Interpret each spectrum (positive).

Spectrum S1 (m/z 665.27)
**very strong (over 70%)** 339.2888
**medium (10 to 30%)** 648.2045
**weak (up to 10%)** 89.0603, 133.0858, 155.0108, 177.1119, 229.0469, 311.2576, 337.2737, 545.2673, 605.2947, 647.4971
Fragments with one fitting formula: 133.0858 C6H13O3+, 89.0603 C4H9O2+. No formula scored well. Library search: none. It comes off at 6.2 min.

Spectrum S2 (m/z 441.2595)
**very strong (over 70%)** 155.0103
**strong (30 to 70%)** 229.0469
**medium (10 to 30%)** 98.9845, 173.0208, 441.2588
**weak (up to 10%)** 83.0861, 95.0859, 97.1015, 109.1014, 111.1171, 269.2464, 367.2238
Fragments with one fitting formula: 97.1015 C7H13+, 83.0861 C6H11+. No formula scored well. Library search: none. It comes off at 6.2 min.

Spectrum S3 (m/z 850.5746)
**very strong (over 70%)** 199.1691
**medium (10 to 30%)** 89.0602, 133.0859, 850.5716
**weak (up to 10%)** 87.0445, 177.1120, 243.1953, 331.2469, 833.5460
Fragments with one fitting formula: 133.0859 C6H13O3+, 89.0602 C4H9O2+. Possible markers: 89.0602 (polyethylene glycol unit). No formula scored well. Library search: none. It comes off at 6.2 min.

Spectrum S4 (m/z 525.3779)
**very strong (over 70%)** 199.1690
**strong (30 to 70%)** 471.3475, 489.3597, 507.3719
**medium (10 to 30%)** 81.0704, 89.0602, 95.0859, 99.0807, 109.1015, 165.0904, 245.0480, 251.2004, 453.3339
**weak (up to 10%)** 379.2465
Fragments with one fitting formula: 109.1015 C8H13+, 99.0807 C6H11O+, 95.0859 C7H11+, 89.0602 C4H9O2+, 81.0704 C6H9+. Possible markers: 89.0602 (polyethylene glycol unit). No formula scored well. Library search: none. It comes off at 6.3 min.

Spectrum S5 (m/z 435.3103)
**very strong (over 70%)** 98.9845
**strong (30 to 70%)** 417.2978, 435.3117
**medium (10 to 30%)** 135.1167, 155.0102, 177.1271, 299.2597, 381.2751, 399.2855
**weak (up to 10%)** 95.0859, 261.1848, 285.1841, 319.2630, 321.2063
Fragments with one fitting formula: 135.1167 C10H15+, 95.0859 C7H11+. No formula scored well. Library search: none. It comes off at 6.2 min.

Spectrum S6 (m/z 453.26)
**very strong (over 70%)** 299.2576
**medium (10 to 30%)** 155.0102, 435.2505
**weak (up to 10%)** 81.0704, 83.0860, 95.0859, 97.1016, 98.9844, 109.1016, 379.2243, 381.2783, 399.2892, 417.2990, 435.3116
Fragments with one fitting formula: 95.0859 C7H11+. No formula scored well. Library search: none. It comes off at 6.2 min.

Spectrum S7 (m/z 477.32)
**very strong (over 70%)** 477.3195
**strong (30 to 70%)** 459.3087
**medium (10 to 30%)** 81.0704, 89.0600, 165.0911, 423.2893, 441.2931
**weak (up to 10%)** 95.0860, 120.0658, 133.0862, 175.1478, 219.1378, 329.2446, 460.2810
Fragments with one fitting formula: 133.0862 C6H13O3+, 120.0658 C4H10NO3+, 95.0860 C7H11+, 89.0600 C4H9O2+, 81.0704 C6H9+. Possible markers: 133.0862 (polyethylene glycol unit), 89.0600 (polyethylene glycol unit). No formula scored well. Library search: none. It comes off at 6.2 min.

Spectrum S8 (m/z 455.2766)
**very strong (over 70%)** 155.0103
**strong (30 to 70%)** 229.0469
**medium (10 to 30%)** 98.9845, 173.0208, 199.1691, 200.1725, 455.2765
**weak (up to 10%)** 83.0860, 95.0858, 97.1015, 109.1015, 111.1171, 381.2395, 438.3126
Fragments with one fitting formula: 97.1015 C7H13+. No formula scored well. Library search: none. It comes off at 6.4 min.

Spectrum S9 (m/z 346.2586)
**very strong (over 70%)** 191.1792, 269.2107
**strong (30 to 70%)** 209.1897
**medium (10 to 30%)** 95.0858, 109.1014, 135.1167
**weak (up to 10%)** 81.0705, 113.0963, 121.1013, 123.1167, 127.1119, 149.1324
Fragments with one fitting formula: 135.1167 C10H15+, 121.1013 C9H13+, 113.0963 C7H13O+, 109.1014 C8H13+, 95.0858 C7H11+, 81.0705 C6H9+. No formula scored well. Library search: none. It comes off at 6.5 min.

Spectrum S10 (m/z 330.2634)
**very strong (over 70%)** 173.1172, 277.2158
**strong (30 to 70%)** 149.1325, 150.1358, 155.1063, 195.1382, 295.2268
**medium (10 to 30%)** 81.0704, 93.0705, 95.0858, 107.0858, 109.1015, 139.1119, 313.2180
Fragments with one fitting formula: 173.1172 C9H17O3+, 155.1063 C9H15O2+, 139.1119 C9H15O+, 109.1015 C8H13+, 107.0858 C8H11+, 95.0858 C7H11+, 93.0705 C7H9+, 81.0704 C6H9+. No formula scored well. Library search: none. It comes off at 6.1 min.

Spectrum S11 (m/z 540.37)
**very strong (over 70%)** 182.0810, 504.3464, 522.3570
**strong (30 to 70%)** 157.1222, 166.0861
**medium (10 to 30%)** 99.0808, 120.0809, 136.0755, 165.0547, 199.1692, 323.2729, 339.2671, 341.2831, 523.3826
Fragments with one fitting formula: 157.1222 C9H17O2+, 136.0755 C8H10NO+, 120.0809 C8H10N+, 99.0808 C6H11O+. Possible markers: 136.0755 (tyrosine immonium). No formula scored well. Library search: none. It comes off at 6.4 min.

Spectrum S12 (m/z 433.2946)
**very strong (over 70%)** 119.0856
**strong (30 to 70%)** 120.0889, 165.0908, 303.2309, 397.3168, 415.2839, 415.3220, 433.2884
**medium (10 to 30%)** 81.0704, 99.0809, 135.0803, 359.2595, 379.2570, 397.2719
Fragments with one fitting formula: 135.0803 C9H11O+, 119.0856 C9H11+, 99.0809 C6H11O+, 81.0704 C6H9+. No formula scored well. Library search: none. It comes off at 6.1 min.

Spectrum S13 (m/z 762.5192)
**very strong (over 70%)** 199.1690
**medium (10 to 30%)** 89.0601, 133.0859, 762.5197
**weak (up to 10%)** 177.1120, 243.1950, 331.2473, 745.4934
Fragments with one fitting formula: 133.0859 C6H13O3+, 89.0601 C4H9O2+. No formula scored well. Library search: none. It comes off at 6.3 min.

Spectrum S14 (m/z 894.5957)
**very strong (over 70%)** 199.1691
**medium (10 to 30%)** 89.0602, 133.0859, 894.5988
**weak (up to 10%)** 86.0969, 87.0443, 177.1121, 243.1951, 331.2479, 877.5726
Fragments with one fitting formula: 133.0859 C6H13O3+, 89.0602 C4H9O2+, 86.0969 C5H12N+. Possible markers: 133.0859 (polyethylene glycol unit), 89.0602 (polyethylene glycol unit). No formula scored well. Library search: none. It comes off at 6.3 min.

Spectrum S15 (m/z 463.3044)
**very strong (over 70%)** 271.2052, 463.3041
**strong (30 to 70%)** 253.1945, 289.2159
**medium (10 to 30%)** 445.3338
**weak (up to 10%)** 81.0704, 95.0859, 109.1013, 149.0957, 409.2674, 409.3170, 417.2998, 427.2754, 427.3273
No formula scored well. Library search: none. It comes off at 6.1 min.

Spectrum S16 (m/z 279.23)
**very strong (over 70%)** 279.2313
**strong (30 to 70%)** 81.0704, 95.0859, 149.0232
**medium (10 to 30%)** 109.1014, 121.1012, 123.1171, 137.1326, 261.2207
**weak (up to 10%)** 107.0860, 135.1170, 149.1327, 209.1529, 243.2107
Fragments with one fitting formula: 137.1326 C10H17+, 135.1170 C10H15+, 121.1012 C9H13+. No formula scored well. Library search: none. It comes off at 6.2 min.

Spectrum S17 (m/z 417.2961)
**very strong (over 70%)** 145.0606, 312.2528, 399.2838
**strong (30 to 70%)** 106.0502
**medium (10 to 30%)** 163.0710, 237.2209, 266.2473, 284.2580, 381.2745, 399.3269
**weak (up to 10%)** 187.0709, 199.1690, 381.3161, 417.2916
Fragments with one fitting formula: 145.0606 C5H9N2O3+, 106.0502 C3H8NO3+. No formula scored well. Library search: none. It comes off at 6.4 min.

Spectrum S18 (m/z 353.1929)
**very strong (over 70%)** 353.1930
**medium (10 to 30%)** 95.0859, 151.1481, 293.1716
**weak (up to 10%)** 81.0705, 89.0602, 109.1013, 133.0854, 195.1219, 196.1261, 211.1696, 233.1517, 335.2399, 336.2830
Fragments with one fitting formula: 151.1481 C11H19+, 109.1013 C8H13+, 95.0859 C7H11+, 89.0602 C4H9O2+, 81.0705 C6H9+. No formula scored well. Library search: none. It comes off at 6.5 min.

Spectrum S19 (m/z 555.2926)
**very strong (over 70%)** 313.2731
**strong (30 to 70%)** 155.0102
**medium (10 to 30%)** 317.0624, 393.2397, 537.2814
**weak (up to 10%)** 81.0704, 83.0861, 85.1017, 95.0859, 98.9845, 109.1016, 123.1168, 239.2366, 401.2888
Fragments with one fitting formula: 95.0859 C7H11+. No formula scored well. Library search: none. It comes off at 6.2 min.

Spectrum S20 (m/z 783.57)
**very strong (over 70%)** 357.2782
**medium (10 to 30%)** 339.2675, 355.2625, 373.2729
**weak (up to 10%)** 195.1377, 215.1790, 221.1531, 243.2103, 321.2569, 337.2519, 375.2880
Best ion formula, uncertain: C48H77O8+. What was isolated is the M+2 isotope of that ion. It comes off at 6.1 min.

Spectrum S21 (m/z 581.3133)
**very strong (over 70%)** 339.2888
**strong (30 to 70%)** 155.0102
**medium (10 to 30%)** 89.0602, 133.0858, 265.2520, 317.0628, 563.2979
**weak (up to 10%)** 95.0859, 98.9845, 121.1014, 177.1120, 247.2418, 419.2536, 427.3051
Fragments with one fitting formula: 133.0858 C6H13O3+, 121.1014 C9H13+, 89.0602 C4H9O2+. No formula scored well. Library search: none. It comes off at 6.4 min.

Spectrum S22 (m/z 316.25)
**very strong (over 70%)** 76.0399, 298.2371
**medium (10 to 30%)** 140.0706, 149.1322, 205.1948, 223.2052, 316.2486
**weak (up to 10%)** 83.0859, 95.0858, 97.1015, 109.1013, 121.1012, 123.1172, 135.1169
Fragments with one fitting formula: 123.1172 C9H15+, 109.1013 C8H13+, 97.1015 C7H13+, 95.0858 C7H11+, 83.0859 C6H11+, 76.0399 C2H6NO2+. No formula scored well. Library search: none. It comes off at 6.4 min.

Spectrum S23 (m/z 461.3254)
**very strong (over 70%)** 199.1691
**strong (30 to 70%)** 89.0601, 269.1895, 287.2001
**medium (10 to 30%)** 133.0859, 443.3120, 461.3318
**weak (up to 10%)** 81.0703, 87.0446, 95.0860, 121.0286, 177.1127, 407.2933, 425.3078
Fragments with one fitting formula: 133.0859 C6H13O3+, 95.0860 C7H11+, 89.0601 C4H9O2+, 87.0446 C4H7O2+, 81.0703 C6H9+. Possible markers: 133.0859 (polyethylene glycol unit), 89.0601 (polyethylene glycol unit). No formula scored well. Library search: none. It comes off at 6.2 min.

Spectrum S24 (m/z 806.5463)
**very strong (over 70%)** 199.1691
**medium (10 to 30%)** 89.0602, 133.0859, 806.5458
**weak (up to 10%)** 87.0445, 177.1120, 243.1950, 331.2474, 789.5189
Fragments with one fitting formula: 133.0859 C6H13O3+, 89.0602 C4H9O2+. Possible markers: 89.0602 (polyethylene glycol unit). No formula scored well. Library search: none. It comes off at 6.2 min.

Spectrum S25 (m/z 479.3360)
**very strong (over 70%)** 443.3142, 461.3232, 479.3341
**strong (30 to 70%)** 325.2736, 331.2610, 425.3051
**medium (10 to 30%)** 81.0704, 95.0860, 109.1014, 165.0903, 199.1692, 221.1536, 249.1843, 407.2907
Fragments with one fitting formula: 109.1014 C8H13+, 95.0860 C7H11+, 81.0704 C6H9+. No formula scored well. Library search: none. It comes off at 6.5 min.

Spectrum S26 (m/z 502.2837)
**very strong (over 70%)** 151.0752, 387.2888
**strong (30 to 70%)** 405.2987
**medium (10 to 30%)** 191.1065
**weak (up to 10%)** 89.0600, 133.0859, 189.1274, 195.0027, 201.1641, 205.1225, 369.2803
Fragments with one fitting formula: 133.0859 C6H13O3+, 89.0600 C4H9O2+. No formula scored well. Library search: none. It comes off at 6.5 min.

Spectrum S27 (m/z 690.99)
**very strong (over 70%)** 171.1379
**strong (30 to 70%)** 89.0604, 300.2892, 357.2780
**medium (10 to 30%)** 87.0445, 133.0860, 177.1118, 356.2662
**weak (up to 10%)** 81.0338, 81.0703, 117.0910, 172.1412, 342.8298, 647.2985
Fragments with one fitting formula: 171.1379 C10H19O2+, 133.0860 C6H13O3+, 117.0910 C6H13O2+, 87.0445 C4H7O2+, 81.0703 C6H9+, 81.0338 C5H5O+. Possible markers: 133.0860 (polyethylene glycol unit). No formula scored well. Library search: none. It comes off at 6.1 min.

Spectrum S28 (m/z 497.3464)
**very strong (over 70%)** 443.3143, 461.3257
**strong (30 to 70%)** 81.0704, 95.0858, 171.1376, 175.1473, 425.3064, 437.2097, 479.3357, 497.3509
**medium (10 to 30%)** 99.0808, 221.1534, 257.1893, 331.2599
Fragments with one fitting formula: 99.0808 C6H11O+, 95.0858 C7H11+, 81.0704 C6H9+. No formula scored well. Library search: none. It comes off at 6.1 min.

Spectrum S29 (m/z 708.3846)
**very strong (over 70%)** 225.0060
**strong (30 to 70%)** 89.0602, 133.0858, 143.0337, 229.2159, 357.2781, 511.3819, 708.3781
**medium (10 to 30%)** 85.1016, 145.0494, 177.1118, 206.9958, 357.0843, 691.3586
Fragments with one fitting formula: 133.0858 C6H13O3+, 89.0602 C4H9O2+, 85.1016 C6H13+. Possible markers: 133.0858 (polyethylene glycol unit), 89.0602 (polyethylene glycol unit). No formula scored well. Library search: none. It comes off at 6.1 min.

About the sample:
Organism or sample type: Homo sapiens
Acquired on: Q Exactive
This injection: method: Q Exactive; material: feces
Title: AMG SeedGrant
Accession: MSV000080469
